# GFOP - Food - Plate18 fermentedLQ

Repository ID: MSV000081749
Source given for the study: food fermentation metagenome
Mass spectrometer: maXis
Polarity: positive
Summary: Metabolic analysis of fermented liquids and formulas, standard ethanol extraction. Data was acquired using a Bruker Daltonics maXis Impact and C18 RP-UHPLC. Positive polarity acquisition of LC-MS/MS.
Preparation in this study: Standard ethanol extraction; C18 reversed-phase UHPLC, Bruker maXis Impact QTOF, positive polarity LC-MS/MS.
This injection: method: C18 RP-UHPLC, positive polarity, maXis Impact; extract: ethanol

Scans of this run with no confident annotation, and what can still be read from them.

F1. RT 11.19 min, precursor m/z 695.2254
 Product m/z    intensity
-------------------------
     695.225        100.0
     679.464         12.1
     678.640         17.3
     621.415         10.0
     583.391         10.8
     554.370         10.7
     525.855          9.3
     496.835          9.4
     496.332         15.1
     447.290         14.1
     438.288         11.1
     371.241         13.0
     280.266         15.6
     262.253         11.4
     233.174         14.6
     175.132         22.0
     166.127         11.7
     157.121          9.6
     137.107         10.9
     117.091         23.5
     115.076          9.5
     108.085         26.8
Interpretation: By mass alone: 137.107 C8H13N2+, 115.076 C6H11O2+. Formula: undetermined. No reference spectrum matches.

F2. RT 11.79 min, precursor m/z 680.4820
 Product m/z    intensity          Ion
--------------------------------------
     677.473          7.8
     677.408          8.0
     665.457          6.0
     664.454         20.6
     663.451         61.2 C42H64O4P+
     609.388         11.8
     608.395         40.5
     607.393         93.8 C38H56O4P+
     552.336         49.2
     551.331        100.0 C34H48O4P+
     497.259          6.2
     496.270         35.4
     495.268         96.2 C30H40O4P+
     452.287          5.8
     440.202          8.2
     439.205         23.6 C26H32O4P+
     383.139          5.3 C22H24O4P+
Interpretation: [M+NH4]+ of C42H63O4P, probably Tris(2,4-di-tert-butylphenyl)phosphate, CC(C)(C)c1ccc(OP(=O)(Oc2ccc(C(C)(C)C)cc2C(C)(C)C)Oc2ccc(C(C)(C)C)cc2C(C)(C)C)c(C(C)(C)C)c1. Likely class: Organic phosphoric acids and derivatives.
Ranked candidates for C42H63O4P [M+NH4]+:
- Tris(2,4-di-tert-butylphenyl)phosphate, CC(C)(C)c1ccc(OP(=O)(Oc2ccc(C(C)(C)C)cc2C(C)(C)C)Oc2ccc(C(C)(C)C)cc2C(C)(C)C)c(C(C)(C)C)c1 (0.80)
- not listed (0.20)

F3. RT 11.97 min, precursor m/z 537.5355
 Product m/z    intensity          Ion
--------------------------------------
     537.535          2.5  precursor
     489.802          2.0
     300.309          5.6
     299.306         28.2 C18H39N2O+
     298.276          2.2
     284.288          2.9
     283.282         24.9
     282.279        100.0  C18H36NO+
     281.295         11.6  C18H37N2+
Interpretation: [M+H]+ of C34H68N2O2; a weak lead is N-[2-(hexadecanoylamino)ethyl]hexadecanamide, CCCCCCCCCCCCCCCC(=O)NCCNC(=O)CCCCCCCCCCCCCCC or something close to it. Likely class: Fatty Acyls.
Ranked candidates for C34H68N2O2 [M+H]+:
- N-[2-(hexadecanoylamino)ethyl]hexadecanamide, CCCCCCCCCCCCCCCC(=O)NCCNC(=O)CCCCCCCCCCCCCCC (0.68)
- not listed (0.32)

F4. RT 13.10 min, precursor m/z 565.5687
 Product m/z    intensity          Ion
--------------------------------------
     565.568          7.5  precursor
     563.378          8.5
     330.843          7.6
     327.338         31.1 C20H43N2O+
     311.315         17.3
     310.312         88.0
     309.326         15.7  C20H41N2+
     299.307         24.2 C18H39N2O+
     283.283         17.7
     282.281        100.0  C18H36NO+
     281.297         11.9
     184.891          7.2
     135.005          4.8
Interpretation: Likely N-[2-(hexadecanoylamino)ethyl]octadecanamide, CCCCCCCCCCCCCCCCCC(=O)NCCNC(=O)CCCCCCCCCCCCCCC or a close isomer (C36H72N2O2, [M+H]+). Likely class: Fatty Acyls.
Ranked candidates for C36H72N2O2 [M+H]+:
- N-[2-(hexadecanoylamino)ethyl]octadecanamide, CCCCCCCCCCCCCCCCCC(=O)NCCNC(=O)CCCCCCCCCCCCCCC (0.73)
- not listed (0.27)

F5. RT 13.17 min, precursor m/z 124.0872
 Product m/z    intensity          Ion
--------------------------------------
     124.087        100.0  precursor
     107.075          4.7
      83.061         26.6    C4H7N2+
Interpretation: Composition C6H10N3+; not identified further. This scan alone may not settle the call.

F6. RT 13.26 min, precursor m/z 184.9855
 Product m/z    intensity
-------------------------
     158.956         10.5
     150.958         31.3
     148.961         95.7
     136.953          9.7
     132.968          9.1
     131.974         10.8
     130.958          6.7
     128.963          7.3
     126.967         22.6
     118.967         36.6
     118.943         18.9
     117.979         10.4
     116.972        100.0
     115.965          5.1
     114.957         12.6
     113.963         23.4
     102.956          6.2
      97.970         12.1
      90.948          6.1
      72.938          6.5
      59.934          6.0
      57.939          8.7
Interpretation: Reads as inorganic or metal-containing ion.

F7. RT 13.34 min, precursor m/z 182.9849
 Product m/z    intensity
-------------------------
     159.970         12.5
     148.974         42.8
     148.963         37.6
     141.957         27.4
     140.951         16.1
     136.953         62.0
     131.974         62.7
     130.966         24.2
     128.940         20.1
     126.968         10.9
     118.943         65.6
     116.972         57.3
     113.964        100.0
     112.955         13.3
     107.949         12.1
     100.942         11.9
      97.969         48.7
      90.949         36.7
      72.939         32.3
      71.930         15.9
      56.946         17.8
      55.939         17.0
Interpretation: Reads as inorganic or metal-containing ion.
